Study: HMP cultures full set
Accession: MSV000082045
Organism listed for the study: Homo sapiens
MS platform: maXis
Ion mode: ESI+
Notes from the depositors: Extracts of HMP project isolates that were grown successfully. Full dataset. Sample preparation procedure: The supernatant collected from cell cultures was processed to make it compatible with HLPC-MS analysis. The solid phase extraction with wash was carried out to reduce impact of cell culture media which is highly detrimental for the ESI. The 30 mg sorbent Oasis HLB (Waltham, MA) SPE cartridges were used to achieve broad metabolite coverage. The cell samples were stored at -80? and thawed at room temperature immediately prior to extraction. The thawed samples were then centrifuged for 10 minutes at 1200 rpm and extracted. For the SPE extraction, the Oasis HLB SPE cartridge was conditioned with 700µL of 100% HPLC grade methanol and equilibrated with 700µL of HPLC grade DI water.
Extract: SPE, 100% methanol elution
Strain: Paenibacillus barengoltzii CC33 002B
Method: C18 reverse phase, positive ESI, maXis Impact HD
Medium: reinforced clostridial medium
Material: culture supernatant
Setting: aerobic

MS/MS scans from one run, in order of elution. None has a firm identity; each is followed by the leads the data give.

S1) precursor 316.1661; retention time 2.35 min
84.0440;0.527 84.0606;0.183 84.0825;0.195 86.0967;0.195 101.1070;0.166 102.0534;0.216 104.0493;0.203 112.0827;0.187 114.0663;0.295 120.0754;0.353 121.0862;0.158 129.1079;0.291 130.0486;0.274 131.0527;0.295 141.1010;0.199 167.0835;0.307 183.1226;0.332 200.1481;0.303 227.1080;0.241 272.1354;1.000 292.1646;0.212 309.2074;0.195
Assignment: Small ions: 121.0862 C5H13O3+, 104.0493 C7H6N+, 102.0534 C4H8NO2+, 101.1070 C5H13N2+, 86.0967 C5H12N+, 84.0440 C4H6NO+. No confident formula. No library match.

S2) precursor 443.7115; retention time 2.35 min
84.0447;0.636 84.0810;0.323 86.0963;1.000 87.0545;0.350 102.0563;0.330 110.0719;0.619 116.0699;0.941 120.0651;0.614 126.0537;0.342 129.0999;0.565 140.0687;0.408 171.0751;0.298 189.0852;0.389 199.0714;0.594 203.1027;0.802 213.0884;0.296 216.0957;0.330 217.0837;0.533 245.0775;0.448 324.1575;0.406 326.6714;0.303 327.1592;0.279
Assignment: Small ions: 120.0651 C4H10NO3+, 116.0699 C5H10NO2+, 87.0545 C3H7N2O+, 86.0963 C5H12N+, 84.0810 C5H10N+, 84.0447 C4H6NO+. No confident formula. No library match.

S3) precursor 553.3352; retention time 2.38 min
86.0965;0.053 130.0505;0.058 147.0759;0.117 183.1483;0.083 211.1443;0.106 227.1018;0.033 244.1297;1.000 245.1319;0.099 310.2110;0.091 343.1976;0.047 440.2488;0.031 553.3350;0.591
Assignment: [M+H]+ of C26H44N6O7; a weak lead is CC(C)CC(N)C(=O)N1CCCC1C(=O)NC(C(=O)N1CCCC1C(=O)NC(CCC(N)=O)C(=O)O)C(C)C or something close to it. (p = 0.54).
Candidates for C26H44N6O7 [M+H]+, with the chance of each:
- CC(C)CC(N)C(=O)N1CCCC1C(=O)NC(C(=O)N1CCCC1C(=O)NC(CCC(N)=O)C(=O)O)C(C)C (0.54)
- CCC(C)C(N)C(=O)N1CCCC1C(=O)NC(C(=O)N1CCCC1C(=O)NC(CCC(N)=O)C(=O)O)C(C)C (in silico) (0.07)
- none of these (0.39)
Assigned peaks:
- 86.0965: C5H12N+
- 130.0505: C5H8NO3+
- 147.0759: C5H11N2O3+
- 183.1483: C10H19N2O+
- 211.1443: C11H19N2O2+
- 310.2110: C16H28N3O3+
- 343.1976: C15H27N4O5+
- 553.3350: precursor

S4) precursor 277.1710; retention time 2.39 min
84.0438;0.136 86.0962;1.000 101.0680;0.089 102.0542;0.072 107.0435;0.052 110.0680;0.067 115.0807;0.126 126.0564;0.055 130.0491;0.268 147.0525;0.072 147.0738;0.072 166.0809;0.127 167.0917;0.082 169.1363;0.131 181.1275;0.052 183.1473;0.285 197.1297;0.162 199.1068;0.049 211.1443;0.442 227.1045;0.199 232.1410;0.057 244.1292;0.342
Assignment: Small ions: 86.0962 C5H12N+. No confident formula. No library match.

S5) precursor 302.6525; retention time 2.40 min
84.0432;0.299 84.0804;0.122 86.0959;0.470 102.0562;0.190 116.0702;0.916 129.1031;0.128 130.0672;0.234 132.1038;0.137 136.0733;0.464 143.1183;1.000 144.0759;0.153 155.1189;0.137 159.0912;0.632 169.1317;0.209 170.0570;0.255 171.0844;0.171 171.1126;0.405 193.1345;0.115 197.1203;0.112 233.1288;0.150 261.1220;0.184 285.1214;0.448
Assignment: Small ions: 86.0959 C5H12N+, 84.0804 C5H10N+. No confident formula. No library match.

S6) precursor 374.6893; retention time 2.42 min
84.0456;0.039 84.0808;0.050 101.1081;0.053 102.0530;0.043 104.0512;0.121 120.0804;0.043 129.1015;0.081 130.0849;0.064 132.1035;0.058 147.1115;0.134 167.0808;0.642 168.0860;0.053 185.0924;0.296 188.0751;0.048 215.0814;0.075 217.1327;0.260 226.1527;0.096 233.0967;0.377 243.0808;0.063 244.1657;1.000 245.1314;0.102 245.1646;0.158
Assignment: Small ions: 147.1115 C6H15N2O2+, 101.1081 C5H13N2+. No confident formula. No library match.

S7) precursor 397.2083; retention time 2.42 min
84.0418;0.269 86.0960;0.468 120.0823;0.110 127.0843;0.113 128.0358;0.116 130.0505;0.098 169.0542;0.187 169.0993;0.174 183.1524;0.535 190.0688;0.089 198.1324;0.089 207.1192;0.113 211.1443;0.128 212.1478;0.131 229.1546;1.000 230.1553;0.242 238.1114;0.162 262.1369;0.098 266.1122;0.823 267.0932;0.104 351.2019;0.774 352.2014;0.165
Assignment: Ion C18H29N4O6+, likely [M+H]+ of C18H28N4O6; structure open. (p = 0.80).
Assigned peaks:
- 86.0960: C5H12N+
- 130.0505: C5H8NO3+
- 211.1443: C11H19N2O2+
- 229.1546: C11H21N2O3+
- 266.1122: C12H16N3O4+
- 351.2019: C17H27N4O4+ (CH2O2 lost)

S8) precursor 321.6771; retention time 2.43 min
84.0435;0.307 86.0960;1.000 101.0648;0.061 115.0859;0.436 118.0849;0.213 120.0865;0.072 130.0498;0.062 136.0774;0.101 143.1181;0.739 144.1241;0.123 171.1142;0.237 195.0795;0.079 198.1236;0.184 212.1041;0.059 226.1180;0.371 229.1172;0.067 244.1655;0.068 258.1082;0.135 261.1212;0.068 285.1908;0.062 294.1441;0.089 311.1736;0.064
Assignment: Small ions: 118.0849 C5H12NO2+, 115.0859 C5H11N2O+, 86.0960 C5H12N+. No confident formula. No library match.

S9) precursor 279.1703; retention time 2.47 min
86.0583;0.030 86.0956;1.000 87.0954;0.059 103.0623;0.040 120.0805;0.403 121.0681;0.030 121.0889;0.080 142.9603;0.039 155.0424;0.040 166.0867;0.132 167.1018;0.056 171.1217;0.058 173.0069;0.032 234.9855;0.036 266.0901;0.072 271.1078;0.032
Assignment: [M+H]+ of C15H22N2O3; probably H-Ile-Phe, CCC(C)C(N)C(=O)NC(Cc1ccccc1)C(=O)O or a near isomer. Likely class: Carboxylic acids and derivatives. (p = 0.71).
Candidates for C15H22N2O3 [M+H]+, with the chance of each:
- H-Ile-Phe, CCC(C)C(N)C(=O)NC(Cc1ccccc1)C(=O)O (0.34)
- H-Leu-Phe-OH, CC(C)CC(N)C(=O)NC(Cc1ccccc1)C(=O)O (0.22)
- none of these (0.44)
Assigned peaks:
- 86.0956: C5H12N+
- 120.0805: C8H10N+
- 166.0867: C9H12NO2+

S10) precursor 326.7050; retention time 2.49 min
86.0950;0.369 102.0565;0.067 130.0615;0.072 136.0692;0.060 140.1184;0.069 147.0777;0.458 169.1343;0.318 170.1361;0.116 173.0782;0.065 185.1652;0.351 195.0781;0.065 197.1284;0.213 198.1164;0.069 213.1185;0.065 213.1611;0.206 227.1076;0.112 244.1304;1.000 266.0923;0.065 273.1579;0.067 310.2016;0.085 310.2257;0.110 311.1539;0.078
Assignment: Small ions: 86.0950 C5H12N+. No confident formula. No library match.

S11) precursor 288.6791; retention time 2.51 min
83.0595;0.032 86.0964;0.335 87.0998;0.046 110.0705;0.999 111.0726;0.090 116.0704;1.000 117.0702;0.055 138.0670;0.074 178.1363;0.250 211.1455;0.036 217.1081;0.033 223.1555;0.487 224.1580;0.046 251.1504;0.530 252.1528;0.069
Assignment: Small ions: 86.0964 C5H12N+. No confident formula. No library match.

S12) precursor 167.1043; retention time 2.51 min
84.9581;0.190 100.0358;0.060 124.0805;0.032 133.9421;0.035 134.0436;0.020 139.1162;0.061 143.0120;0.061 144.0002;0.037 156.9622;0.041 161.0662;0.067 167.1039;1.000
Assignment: Best ion formula, uncertain: C6H11N6+.

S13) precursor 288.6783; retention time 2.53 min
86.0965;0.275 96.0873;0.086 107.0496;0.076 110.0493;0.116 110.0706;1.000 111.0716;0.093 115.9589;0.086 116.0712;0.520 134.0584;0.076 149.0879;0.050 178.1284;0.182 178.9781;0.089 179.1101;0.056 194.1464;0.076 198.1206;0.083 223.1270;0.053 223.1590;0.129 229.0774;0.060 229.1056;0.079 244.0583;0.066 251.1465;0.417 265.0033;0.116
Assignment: Small ions: 86.0965 C5H12N+. No confident formula. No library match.

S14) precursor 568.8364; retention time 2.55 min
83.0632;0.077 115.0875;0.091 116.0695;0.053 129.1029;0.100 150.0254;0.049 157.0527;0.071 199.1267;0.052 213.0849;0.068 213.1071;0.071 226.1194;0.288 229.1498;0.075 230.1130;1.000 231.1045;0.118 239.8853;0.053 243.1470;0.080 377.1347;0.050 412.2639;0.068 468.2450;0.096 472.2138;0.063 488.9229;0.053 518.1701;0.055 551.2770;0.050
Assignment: Small ions: 129.1029 C6H13N2O+, 116.0695 C5H10NO2+, 115.0875 C5H11N2O+. No confident formula. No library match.

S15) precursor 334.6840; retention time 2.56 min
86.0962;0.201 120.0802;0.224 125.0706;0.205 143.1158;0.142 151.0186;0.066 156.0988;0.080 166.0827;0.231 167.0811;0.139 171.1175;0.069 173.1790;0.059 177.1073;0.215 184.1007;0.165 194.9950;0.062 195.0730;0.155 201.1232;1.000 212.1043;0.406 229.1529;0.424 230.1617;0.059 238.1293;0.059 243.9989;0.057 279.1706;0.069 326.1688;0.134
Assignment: Small ions: 120.0802 C8H10N+, 86.0962 C5H12N+. No confident formula. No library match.

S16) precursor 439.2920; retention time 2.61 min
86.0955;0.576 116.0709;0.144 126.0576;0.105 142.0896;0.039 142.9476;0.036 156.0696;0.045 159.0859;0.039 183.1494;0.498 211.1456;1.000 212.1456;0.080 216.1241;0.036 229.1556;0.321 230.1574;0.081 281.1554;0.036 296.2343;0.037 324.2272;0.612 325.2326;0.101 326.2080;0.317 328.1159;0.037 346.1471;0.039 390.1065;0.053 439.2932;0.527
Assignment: Ion C22H39N4O5+, likely [M+H]+ of C22H38N4O5; structure open. Likely class: Polypeptides. (p = 0.96).
Candidates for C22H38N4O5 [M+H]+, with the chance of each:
- CC(C)CC(N)C(=O)N1CCCC1C(=O)NC(CC(C)C)C(=O)N1CCCC1C(=O)O (in silico) (0.07)
- CCC(C)C(N)C(=O)N1CCCC1C(=O)NC(CC(C)C)C(=O)N1CCCC1C(=O)O (in silico) (0.04)
- CCC(C)C(NC(=O)C1CCCN1C(=O)C(N)CC(C)C)C(=O)N1CCCC1C(=O)O (in silico) (0.03)
- none of these (0.86)
Assigned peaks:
- 86.0955: C5H12N+
- 116.0709: C5H10NO2+
- 183.1494: C10H19N2O+
- 229.1556: C11H21N2O3+
- 324.2272: C17H30N3O3+
- 439.2932: precursor

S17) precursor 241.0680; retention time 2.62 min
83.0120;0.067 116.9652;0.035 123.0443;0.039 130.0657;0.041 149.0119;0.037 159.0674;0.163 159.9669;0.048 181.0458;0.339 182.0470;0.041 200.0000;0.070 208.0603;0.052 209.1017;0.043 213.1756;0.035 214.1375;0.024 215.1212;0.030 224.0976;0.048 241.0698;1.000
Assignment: Mass differences fit C2H4O2 to 181.0458. No confident formula. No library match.

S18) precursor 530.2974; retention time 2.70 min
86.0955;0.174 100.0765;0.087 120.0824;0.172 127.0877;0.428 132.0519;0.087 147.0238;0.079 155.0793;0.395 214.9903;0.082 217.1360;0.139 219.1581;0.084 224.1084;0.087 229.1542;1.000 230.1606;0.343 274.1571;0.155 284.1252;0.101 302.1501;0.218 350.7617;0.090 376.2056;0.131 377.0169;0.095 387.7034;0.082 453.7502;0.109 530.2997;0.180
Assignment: Best ion formula, uncertain: C27H40N5O6+. (p = 0.58).
Candidates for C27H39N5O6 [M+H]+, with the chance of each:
- CC(C)CC(NC(=O)C1CCCN1C(=O)C(Cc1ccccc1)NC(=O)C1CCCN1C(=O)CN)C(=O)O (0.14)
- CCC(C)C(NC(=O)C1CCCN1C(=O)C(Cc1ccccc1)NC(=O)C1CCCN1C(=O)CN)C(=O)O (0.09)
- none of these (0.77)
Assigned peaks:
- 86.0955: C5H12N+
- 100.0765: C5H10NO+
- 155.0793: C5H9N5O+•
- 229.1542: C11H21N2O3+
- 230.1606: C9H20N5O2+
- 274.1571: C20H20N+
- 302.1501: C16H20N3O3+
- 530.2997: precursor

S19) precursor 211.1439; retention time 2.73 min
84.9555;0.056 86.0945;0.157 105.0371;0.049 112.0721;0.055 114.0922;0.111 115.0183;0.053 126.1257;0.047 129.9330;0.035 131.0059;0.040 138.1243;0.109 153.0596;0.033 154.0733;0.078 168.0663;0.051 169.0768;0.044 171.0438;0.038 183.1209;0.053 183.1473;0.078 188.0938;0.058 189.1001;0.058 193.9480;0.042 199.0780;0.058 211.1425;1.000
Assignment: Ion formula C11H19N2O2+; adduct and structure open.

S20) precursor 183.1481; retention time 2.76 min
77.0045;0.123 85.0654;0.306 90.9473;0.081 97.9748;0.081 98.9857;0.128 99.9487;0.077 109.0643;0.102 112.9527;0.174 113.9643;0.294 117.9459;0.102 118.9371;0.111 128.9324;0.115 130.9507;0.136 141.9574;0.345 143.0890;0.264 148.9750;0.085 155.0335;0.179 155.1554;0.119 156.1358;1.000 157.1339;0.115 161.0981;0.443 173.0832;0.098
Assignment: Ion formula C10H19N2O+; adduct and structure open. A better scan would help confirm this. Much of the strong signal is not assigned to this ion.

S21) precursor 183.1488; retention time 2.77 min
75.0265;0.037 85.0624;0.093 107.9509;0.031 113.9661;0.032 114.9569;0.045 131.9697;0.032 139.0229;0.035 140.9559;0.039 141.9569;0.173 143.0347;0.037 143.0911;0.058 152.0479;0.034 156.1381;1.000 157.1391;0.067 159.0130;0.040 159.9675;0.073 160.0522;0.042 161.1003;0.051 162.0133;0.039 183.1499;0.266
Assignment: Ion C10H19N2O+, likely [M+H]+ of C10H18N2O; structure open. A better scan would help confirm this. (p = 0.89).
Assigned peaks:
- 156.1381: C9H18NO+ (HCN lost)
- 183.1499: precursor

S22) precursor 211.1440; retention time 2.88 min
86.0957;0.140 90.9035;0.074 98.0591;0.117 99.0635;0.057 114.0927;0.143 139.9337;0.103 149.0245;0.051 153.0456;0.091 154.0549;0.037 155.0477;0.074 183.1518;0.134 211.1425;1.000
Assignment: Ion formula C11H19N2O2+; adduct and structure open.
